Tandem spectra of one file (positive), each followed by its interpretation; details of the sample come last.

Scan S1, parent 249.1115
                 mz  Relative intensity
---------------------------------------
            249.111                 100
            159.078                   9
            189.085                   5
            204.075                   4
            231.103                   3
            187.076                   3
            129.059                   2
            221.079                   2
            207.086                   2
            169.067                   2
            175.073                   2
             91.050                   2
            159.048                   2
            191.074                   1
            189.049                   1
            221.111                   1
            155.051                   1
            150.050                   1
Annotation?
Ion formula probably C14H17O4+. RT = 152 s

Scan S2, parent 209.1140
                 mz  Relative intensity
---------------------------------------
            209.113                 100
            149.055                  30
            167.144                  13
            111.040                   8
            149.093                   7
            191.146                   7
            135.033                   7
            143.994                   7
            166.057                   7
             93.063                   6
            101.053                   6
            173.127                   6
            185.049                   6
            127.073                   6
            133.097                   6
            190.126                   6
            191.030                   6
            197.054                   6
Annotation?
Ion formula probably C10H18NaO3+. This spectrum alone may not be enough to confirm it. RT = 156 s

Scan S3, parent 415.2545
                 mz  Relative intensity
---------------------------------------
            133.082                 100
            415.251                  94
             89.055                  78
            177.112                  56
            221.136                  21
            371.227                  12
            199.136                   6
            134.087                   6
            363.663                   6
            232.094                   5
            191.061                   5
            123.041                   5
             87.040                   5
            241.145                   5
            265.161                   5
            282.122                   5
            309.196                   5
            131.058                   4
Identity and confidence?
Ion formula C18H39O10+; adduct and structure open. A better scan would help confirm this. RT = 147 s

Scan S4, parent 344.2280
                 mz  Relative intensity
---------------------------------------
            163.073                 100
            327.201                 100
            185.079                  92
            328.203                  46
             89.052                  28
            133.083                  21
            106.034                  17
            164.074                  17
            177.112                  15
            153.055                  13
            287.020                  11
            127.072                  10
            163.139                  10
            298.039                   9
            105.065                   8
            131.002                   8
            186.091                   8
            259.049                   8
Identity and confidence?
Likely heptaethylene glycol, OCCOCCOCCOCCOCCOCCOCCO (C14H30O8, [M+NH4]+). A better scan would help confirm this. RT = 139 s.
Peak formulas, by exact mass: m/z 327.201 C14H31O8+ (NH3 lost); m/z 185.079 C9H13O4+; m/z 177.112 C8H17O4+; m/z 163.073 C10H11O2+; m/z 153.055 C8H9O3+
Structure candidates for C14H30O8 [M+NH4]+, most likely first: 86% heptaethylene glycol, OCCOCCOCCOCCOCCOCCOCCO; 14% something else

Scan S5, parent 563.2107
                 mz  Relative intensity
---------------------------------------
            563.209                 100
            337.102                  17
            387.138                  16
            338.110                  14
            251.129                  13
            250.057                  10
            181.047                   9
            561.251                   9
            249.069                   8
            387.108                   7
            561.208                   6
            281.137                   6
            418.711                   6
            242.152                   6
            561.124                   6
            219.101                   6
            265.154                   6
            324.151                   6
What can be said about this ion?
Ion formula probably C28H35O12+. A better scan would help confirm this. RT = 152 s

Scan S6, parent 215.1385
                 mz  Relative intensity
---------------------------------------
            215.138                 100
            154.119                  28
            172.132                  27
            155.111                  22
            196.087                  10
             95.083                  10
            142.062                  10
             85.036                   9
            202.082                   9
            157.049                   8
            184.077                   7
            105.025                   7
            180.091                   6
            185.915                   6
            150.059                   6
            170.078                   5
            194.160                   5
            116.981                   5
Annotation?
Ion formula C10H19N2O3+; adduct and structure open. A better scan would help confirm this. RT = 150 s

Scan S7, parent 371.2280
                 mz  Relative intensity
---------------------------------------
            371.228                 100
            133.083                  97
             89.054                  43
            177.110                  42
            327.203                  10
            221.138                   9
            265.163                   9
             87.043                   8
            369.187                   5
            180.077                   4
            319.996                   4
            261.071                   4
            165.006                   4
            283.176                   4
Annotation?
Ion formula C16H35O9+; adduct and structure open. A better scan would help confirm this. RT = 143 s

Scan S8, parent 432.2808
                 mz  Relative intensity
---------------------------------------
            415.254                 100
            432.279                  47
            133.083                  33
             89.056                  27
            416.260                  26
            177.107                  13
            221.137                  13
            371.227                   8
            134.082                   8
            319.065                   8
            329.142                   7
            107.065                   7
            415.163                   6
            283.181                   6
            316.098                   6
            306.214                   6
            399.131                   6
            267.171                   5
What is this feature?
[M+NH4]+ of C18H38O10; best candidate, uncertain: Nonaethylene glycol, OCCOCCOCCOCCOCCOCCOCCOCCOCCO. Another ion of the same compound would help confirm this. RT = 147 s.
Peak formulas, by exact mass: m/z 432.279 C18H42NO10+ (precursor); m/z 415.254 C18H39O10+ (NH3 lost); m/z 371.227 C16H35O9+ (C2H7NO lost); m/z 221.137 C10H21O5+

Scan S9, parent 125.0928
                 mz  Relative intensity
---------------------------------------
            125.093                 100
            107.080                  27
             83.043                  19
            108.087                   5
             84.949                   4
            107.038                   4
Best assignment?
Ion formula probably C6H14NaO+. A better scan would help confirm this. RT = 152 s

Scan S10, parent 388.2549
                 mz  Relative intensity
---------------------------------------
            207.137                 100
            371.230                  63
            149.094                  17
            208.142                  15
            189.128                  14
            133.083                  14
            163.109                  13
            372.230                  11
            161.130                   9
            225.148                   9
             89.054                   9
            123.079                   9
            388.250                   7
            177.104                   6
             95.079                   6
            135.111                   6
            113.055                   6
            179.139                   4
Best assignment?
Ion formula C16H38NO9+; adduct and structure open. A better scan would help confirm this. RT = 143 s

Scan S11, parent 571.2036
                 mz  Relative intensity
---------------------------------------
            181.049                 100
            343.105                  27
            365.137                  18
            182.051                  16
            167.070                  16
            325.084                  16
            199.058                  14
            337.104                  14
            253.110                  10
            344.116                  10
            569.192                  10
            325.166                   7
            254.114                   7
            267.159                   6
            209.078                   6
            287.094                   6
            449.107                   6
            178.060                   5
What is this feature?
C26H35O14+; most likely C26H34O14 as [M+H]+. No structure assigned. A better scan would help confirm this. RT = 150 s.
Peak formulas, by exact mass: m/z 325.166 C17H25O6+; m/z 287.094 C9H19O10+; m/z 267.159 C15H23O4+; m/z 209.078 C11H13O4+; m/z 199.058 C9H11O5+; m/z 181.049 C9H9O4+; m/z 167.070 C9H11O3+

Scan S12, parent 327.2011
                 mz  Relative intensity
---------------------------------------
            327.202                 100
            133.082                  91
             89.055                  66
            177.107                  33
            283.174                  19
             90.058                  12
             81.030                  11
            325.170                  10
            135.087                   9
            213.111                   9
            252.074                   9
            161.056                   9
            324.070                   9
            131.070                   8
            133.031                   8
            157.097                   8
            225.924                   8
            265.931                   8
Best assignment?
Ion formula probably C14H31O8+. Some main peaks are unassigned, so the spectrum may be mixed. RT = 139 s

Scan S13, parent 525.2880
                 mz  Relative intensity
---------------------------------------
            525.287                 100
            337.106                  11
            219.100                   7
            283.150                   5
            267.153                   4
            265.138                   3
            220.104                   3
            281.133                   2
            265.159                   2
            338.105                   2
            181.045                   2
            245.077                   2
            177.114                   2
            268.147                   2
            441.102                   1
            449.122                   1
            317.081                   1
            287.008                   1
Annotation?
Likely undecaethylene glycol, OCCOCCOCCOCCOCCOCCOCCOCCOCCOCCOCCO (C22H46O12, [M+Na]+). Another ion of the same compound would help confirm this. RT = 155 s.
Peak formulas, by exact mass: m/z 525.287 C22H46NaO12+ (precursor); m/z 337.106 C11H22NaO10+; m/z 265.159 C19H21O+

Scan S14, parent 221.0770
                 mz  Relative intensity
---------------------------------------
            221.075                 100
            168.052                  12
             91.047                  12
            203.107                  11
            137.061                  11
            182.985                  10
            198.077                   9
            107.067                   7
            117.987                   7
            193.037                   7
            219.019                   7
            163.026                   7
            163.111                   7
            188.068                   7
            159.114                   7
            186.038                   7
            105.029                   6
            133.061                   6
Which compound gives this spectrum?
Ion formula C10H14NaO4+; adduct and structure open. Another ion of the same compound would help confirm this. RT = 139 s

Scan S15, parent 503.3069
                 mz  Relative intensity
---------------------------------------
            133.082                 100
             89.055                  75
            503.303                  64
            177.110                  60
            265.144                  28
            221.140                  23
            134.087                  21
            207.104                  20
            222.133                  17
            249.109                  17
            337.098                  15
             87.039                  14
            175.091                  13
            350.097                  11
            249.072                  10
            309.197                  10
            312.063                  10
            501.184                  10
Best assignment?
Ion formula C22H47O12+; adduct and structure open. Some main peaks are unassigned, so the spectrum may be mixed. RT = 154 s

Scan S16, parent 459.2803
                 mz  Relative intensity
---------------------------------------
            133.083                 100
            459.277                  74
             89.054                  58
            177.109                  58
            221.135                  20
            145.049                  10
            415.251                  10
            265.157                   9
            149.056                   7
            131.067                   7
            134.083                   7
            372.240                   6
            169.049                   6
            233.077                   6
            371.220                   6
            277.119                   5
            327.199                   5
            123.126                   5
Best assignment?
Ion formula C20H43O11+; adduct and structure open. A better scan would help confirm this. Some main peaks are unassigned, so the spectrum may be mixed. RT = 151 s

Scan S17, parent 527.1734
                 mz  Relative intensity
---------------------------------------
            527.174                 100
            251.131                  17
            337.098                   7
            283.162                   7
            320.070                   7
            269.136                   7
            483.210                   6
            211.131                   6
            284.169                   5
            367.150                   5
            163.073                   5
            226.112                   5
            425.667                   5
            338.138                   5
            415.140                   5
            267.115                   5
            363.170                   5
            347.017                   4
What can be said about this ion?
Ion formula probably C24H31O13+. A better scan would help confirm this. RT = 142 s

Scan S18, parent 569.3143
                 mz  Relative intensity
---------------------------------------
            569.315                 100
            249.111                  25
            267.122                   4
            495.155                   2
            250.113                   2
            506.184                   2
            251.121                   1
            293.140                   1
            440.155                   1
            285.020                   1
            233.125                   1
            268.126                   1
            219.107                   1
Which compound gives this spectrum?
Likely dodecaethylene glycol, OCCOCCOCCOCCOCCOCCOCCOCCOCCOCCOCCOCCO (C24H50O13, [M+Na]+). Another ion of the same compound would help confirm this. RT = 157 s.
Peak formulas, by exact mass: m/z 267.122 C14H19O5+; m/z 249.111 C14H17O4+

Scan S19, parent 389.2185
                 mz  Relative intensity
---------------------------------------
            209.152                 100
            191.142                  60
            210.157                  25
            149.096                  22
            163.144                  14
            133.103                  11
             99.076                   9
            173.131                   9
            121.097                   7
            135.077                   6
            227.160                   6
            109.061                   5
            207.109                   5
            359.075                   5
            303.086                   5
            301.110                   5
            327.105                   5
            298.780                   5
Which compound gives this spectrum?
C19H33O8+; most likely C19H32O8 as [M+H]+. No structure assigned. A better scan would help confirm this. RT = 150 s.
Peak formulas, by exact mass: m/z 209.152 C13H21O2+; m/z 191.142 C13H19O+; m/z 173.131 C13H17+; m/z 149.096 C10H13O+

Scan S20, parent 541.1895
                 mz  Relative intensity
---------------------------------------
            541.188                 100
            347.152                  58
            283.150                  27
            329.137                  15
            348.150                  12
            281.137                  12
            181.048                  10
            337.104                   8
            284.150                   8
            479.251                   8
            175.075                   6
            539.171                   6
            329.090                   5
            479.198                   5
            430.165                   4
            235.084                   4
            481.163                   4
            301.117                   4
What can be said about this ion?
C23H34NaO13+; most likely C23H34O13 as [M+Na]+. No structure assigned. Likely class: Saccharolipids. Another ion of the same compound would help confirm this. RT = 147 s.
Peak formulas, by exact mass: m/z 541.188 C23H34NaO13+ (precursor); m/z 481.163 C21H30NaO11+ (C2H4O2 lost); m/z 347.152 C12H27O11+; m/z 337.104 C20H17O5+; m/z 329.137 C17H22NaO5+; m/z 175.075 C11H11O2+

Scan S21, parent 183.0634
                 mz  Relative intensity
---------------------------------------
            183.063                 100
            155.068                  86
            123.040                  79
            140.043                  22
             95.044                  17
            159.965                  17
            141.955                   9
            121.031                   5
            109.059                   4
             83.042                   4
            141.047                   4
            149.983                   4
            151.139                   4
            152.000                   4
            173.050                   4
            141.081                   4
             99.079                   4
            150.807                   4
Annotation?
Likely Syringaldehyde, COc1cc(C=O)cc(OC)c1O (C9H10O4, [M+H]+). RT = 153 s

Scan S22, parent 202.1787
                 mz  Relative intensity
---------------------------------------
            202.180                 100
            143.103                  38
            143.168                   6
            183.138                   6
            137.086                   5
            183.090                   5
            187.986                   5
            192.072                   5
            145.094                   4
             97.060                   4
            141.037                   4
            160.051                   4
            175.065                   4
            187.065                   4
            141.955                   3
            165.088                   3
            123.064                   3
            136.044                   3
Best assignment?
Ion formula C11H24NO2+; adduct and structure open. A better scan would help confirm this. RT = 156 s

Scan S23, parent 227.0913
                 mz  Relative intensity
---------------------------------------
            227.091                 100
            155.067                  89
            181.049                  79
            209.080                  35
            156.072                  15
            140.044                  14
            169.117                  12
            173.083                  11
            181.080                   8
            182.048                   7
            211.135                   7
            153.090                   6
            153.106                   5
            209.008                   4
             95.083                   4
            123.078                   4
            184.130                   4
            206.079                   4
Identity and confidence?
Ion formula C11H15O5+; adduct and structure open. Possibly formed in the source. RT = 142 s

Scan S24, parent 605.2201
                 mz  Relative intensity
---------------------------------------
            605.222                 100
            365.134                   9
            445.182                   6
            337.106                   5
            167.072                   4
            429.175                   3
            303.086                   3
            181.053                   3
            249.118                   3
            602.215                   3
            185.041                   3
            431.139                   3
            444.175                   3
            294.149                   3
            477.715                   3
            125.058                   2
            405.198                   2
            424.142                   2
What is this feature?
[M+Na]+ of C28H38O13; a weak lead is Lyoniresinol 9'-glucoside, COc1cc(C2c3c(cc(OC)c(O)c3OC)CC(CO)C2COC2OC(CO)C(O)C(O)C2O)cc(OC)c1O or something close to it. A better scan would help confirm this. RT = 152 s.
Peak formulas, by exact mass: m/z 605.222 C28H38NaO13+ (precursor); m/z 365.134 C20H22NaO5+; m/z 185.041 C6H10NaO5+
Structure candidates for C28H38O13 [M+Na]+, most likely first: 53% Lyoniresinol 9'-glucoside, COc1cc(C2c3c(cc(OC)c(O)c3OC)CC(CO)C2COC2OC(CO)C(O)C(O)C2O)cc(OC)c1O; 7% Lyoniresinol 9-glucoside, COc1cc(C2c3c(cc(OC)c(O)c3OC)CC(COC3OC(CO)C(O)C(O)C3O)C2CO)cc(OC)c1O; 40% something else

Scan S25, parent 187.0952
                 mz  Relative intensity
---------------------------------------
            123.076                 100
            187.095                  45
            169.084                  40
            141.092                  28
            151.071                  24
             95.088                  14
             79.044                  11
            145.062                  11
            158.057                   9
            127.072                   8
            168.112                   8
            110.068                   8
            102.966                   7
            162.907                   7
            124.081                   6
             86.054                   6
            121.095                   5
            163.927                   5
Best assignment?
Ion formula C9H15O4+; adduct and structure open. A better scan would help confirm this. RT = 145 s

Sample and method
Sample origin: Homo sapiens
Mass spectrometer: maXis
Sample metadata: clinical group: healthy; material: skin
Study: DrugMetabolism
Tags: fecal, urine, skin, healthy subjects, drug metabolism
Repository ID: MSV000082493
